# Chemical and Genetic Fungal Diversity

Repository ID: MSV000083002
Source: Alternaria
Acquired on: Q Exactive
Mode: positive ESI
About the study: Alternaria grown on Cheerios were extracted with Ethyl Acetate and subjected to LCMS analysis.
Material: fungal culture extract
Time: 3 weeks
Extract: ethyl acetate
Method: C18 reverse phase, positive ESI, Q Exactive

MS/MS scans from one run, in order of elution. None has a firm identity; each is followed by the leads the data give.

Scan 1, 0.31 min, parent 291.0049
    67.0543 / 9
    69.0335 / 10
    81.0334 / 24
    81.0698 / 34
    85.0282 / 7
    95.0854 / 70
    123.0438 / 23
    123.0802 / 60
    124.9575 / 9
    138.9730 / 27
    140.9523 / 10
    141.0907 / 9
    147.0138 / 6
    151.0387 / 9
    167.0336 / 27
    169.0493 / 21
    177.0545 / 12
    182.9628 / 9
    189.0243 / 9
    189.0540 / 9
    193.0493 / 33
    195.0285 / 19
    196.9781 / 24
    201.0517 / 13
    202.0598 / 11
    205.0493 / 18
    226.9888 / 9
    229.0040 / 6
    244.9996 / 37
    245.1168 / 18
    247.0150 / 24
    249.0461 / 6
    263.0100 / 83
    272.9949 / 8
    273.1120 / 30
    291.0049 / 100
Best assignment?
Precursor loses CO to 263.0100, CO2 to 247.0150, CH2O2 to 244.9996, CH2O2 + H2O to 226.9888. Fragments with one fitting formula: 85.0282 C4H5O2+, 81.0698 C6H9+, 81.0334 C5H5O+, 69.0335 C4H5O+, 67.0543 C5H7+.

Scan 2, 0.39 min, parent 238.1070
    55.0544 / 7 C4H7+
    57.0337 / 5 C3H5O+
    60.0445 / 100 C2H6NO+
    81.0698 / 6 C6H9+
    83.0488 / 12 C5H7O+
    95.0489 / 24 C6H7O+
    101.0596 / 10 C5H9O2+
    105.0696 / 12 C8H9+
    107.0490 / 7 C7H7O+
    112.0755 / 5 C6H10NO+
    119.0489 / 6 C8H7O+
    121.0282 / 9 C7H5O2+
    123.0439 / 7 C7H7O2+
    133.0645 / 31 C9H9O+
    134.0595 / 18 C8H8NO+
    135.0437 / 16 C8H7O2+
    136.0754 / 6 C8H10NO+
    137.0599 / 8 C8H9O2+
    138.0547 / 6 C7H8NO2+
    139.0389 / 9 C7H7O3+ (C5H9NO lost)
    139.0865 / 10
    146.0600 / 8 C9H8NO+ (C3H8O3 lost)
    151.0749 / 6 C9H11O2+ (C3H5NO2 lost)
    152.0703 / 13 C8H10NO2+ (C4H6O2 lost)
    156.9803 / 9
    161.0593 / 29 C10H9O2+ (C2H7NO2 lost)
    174.9911 / 79
    178.0854 / 11 C10H12NO2+ (C2H4O2 lost)
    179.0700 / 71 C10H11O3+ (C2H5NO lost)
    193.0017 / 91
    196.0962 / 11 C10H14NO3+ (C2H2O lost)
    197.0806 / 17 C10H13O4+ (C2H3N lost)
    198.0066 / 9
    198.1122 / 21
    214.9865 / 9
    238.1058 / 50 C12H16NO4+ precursor
What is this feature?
Best ion formula, uncertain: C12H16NO4+. Confidence 0.83.

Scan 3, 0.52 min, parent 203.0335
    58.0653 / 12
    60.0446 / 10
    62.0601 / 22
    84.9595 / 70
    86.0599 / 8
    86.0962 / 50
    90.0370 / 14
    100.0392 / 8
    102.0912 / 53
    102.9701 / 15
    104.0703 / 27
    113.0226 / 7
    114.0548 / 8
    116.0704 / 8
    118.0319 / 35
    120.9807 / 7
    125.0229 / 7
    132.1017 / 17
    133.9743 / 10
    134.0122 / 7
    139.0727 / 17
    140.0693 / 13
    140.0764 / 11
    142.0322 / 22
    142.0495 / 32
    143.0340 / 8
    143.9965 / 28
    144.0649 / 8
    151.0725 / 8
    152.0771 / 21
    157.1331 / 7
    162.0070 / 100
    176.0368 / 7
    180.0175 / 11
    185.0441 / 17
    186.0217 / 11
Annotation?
Fragments with one fitting formula: 142.0495 C6H8NO3+, 125.0229 C6H5O3+, 114.0548 C5H8NO2+, 100.0392 C4H6NO2+, 86.0599 C4H8NO+, 62.0601 C2H8NO+, 60.0446 C2H6NO+, 58.0653 C3H8N+.

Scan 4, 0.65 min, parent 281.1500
    55.0545 / 5 C4H7+
    56.9650 / 5
    57.0702 / 6 C4H9+
    69.0699 / 8 C5H9+
    72.0807 / 77 C4H10N+
    81.0698 / 7 C6H9+
    83.0852 / 9 C6H11+
    95.0853 / 10 C7H11+
    97.1011 / 9 C7H13+
    102.0549 / 5 C4H8NO2+
    109.1008 / 6 C8H13+
    111.1166 / 5 C8H15+
    120.0655 / 4
    120.0807 / 9 C8H10N+
    121.1008 / 3
    136.0618 / 36
    136.0756 / 100 C8H10NO+
    137.0789 / 5
    162.0408 / 22
    172.0965 / 36 C8H14NO3+
    182.0810 / 14 C9H12NO3+ (C5H9NO lost)
    183.0648 / 7 C9H11O4+ (C5H10N2 lost)
    236.0947 / 14
    245.2256 / 7
    258.0476 / 5
    263.2367 / 5
    281.1504 / 15 C14H21N2O4+ precursor
What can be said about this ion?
C14H21N2O4+; most likely C14H20N2O4 as [M+H]+. No structure assigned. Confidence 0.73.

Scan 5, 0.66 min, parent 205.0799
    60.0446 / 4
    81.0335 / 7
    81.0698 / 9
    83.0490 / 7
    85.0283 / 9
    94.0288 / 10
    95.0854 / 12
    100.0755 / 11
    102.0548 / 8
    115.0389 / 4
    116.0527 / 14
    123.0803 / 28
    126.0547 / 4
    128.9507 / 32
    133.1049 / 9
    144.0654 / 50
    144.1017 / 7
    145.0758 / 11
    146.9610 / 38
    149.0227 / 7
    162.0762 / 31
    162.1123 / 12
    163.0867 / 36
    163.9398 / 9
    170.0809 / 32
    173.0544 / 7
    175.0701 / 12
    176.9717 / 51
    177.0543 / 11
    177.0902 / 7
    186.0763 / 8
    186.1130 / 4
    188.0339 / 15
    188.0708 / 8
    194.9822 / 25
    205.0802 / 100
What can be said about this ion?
Precursor loses CH2O to 175.0701, CH4O to 173.0544. Fragments with one fitting formula: 145.0758 C9H9N2+, 144.0654 C6H10NO3+, 126.0547 C6H8NO2+, 115.0389 C5H7O3+, 102.0548 C4H8NO2+, 100.0755 C5H10NO+, 85.0283 C4H5O2+, 60.0446 C2H6NO+.

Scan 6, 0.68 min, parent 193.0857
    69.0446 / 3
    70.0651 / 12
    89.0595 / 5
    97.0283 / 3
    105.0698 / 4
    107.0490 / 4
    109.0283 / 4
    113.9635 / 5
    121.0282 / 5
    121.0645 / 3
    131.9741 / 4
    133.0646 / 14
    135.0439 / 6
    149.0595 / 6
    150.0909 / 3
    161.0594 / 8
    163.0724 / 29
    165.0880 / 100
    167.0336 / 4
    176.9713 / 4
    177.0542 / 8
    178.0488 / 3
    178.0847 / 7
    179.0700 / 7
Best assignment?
Precursor loses C2H4O2 to 133.0646. Fragments with one fitting formula: 70.0651 C4H8N+.

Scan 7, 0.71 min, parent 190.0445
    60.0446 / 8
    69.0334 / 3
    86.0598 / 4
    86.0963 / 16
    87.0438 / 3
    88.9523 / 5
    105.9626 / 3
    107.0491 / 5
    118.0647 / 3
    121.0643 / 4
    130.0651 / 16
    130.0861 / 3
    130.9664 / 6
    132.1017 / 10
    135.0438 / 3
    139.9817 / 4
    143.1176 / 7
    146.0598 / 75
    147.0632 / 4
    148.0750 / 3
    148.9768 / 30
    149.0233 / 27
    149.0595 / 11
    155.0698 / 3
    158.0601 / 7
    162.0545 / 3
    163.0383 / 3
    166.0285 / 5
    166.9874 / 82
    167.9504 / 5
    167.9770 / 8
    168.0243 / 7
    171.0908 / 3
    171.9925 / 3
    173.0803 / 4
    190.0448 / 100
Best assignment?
Fragments with one fitting formula: 130.0651 C9H8N+, 60.0446 C2H6NO+. Possible markers: 130.0651 (indole methylene).

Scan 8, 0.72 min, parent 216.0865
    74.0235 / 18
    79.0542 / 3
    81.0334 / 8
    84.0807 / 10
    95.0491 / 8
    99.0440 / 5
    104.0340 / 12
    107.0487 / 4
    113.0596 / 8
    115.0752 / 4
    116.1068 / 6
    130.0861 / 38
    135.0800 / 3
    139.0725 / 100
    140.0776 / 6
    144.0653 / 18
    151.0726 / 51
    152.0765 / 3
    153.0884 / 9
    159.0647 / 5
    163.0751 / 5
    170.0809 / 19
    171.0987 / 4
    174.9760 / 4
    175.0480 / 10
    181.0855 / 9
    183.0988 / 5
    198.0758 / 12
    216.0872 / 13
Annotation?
C9H14NO5+; most likely C9H13NO5 as [M+H]+. No structure assigned.
